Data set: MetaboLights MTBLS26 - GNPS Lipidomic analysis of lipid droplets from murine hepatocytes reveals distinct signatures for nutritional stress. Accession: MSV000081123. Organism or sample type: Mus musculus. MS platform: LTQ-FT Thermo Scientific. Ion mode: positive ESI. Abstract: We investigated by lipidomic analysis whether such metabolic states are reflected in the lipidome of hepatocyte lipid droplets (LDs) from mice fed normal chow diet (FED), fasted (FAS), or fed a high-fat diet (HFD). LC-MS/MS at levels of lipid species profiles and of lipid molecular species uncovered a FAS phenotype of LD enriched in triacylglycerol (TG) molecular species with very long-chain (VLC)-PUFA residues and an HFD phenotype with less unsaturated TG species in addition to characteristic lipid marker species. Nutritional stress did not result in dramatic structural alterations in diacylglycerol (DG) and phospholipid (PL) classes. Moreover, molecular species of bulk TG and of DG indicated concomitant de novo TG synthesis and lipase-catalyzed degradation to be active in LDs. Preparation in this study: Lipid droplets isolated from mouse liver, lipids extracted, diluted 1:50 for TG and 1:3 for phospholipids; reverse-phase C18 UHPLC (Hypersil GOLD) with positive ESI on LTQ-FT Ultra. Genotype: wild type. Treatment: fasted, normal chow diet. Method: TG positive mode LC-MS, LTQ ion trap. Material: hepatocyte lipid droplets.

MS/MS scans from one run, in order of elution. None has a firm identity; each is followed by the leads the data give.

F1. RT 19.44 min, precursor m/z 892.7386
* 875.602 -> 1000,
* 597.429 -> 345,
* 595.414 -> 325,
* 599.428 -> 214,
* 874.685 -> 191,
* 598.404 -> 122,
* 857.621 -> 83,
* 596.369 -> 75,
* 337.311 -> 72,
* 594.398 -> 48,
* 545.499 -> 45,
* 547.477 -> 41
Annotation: Best ion formula, uncertain: C57H98NO6+. Some main peaks are unassigned, so the spectrum may be mixed.

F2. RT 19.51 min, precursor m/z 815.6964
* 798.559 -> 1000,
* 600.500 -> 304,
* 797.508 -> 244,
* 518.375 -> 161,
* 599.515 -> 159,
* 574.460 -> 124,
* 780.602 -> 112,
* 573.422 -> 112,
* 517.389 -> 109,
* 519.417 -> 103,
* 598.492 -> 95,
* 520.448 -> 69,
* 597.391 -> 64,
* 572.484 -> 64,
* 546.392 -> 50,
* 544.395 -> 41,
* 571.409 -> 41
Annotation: Best ion formula, uncertain: C47H96N2O6P+. A better scan would help confirm this. Some main peaks are unassigned, so the spectrum may be mixed.

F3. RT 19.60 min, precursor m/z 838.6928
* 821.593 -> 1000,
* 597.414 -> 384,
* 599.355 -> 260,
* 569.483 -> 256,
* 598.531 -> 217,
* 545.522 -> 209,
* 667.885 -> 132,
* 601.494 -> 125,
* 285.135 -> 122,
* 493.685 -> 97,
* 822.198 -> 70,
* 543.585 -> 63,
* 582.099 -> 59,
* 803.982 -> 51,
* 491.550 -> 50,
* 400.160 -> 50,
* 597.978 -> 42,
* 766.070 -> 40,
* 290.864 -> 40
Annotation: Best ion formula, uncertain: C53H92NO6+. A better scan would help confirm this. Some main peaks are unassigned, so the spectrum may be mixed.

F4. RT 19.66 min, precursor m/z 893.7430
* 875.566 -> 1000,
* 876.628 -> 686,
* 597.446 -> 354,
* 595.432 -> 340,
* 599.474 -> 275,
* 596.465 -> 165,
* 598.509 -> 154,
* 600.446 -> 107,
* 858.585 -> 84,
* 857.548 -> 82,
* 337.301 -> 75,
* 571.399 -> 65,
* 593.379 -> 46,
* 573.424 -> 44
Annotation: Best ion formula, uncertain: C57H98NO6+. What was isolated is the M+1 isotope of that ion.

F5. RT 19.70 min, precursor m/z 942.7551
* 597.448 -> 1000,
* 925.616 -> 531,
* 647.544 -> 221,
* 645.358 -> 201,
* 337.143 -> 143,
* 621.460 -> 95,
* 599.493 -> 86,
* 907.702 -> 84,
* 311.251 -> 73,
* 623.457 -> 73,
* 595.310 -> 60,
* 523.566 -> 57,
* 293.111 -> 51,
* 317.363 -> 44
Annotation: Best ion formula, uncertain: C61H100NO6+.
Peak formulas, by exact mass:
337.143 C21H21O4+
597.448 C38H61O5+
647.544 C44H71O3+

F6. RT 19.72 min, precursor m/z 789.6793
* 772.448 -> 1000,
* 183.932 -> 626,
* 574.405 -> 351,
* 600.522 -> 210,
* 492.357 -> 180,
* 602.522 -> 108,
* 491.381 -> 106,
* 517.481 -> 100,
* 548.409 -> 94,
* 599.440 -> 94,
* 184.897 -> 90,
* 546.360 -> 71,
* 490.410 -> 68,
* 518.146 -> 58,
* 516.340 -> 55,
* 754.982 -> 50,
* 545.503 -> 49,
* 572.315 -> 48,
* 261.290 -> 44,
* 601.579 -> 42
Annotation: Best ion formula, uncertain: C49H90NO6+. What was isolated is the M+1 isotope of that ion.

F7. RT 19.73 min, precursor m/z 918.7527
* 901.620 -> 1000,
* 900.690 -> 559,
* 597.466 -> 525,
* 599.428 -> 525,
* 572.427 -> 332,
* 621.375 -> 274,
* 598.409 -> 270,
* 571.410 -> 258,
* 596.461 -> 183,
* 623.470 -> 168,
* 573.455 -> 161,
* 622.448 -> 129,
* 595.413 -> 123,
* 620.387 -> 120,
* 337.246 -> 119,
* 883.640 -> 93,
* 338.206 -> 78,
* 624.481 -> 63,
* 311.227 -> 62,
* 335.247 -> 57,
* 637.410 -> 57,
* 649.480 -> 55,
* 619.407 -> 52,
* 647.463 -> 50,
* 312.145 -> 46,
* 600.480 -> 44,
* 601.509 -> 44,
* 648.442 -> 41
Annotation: Best ion formula, uncertain: C59H100NO6+. Some main peaks are unassigned, so the spectrum may be mixed.

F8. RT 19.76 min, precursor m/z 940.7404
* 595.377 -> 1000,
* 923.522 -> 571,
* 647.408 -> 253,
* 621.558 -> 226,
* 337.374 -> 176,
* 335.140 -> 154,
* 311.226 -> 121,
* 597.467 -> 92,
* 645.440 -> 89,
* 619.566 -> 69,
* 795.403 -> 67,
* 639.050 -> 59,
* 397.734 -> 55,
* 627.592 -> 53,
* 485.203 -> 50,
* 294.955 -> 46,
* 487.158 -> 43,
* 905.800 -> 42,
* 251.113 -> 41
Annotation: Best ion formula, uncertain: C59H99NNaO6+. This ion alone may not settle the call. Some main peaks are unassigned, so the spectrum may be mixed.
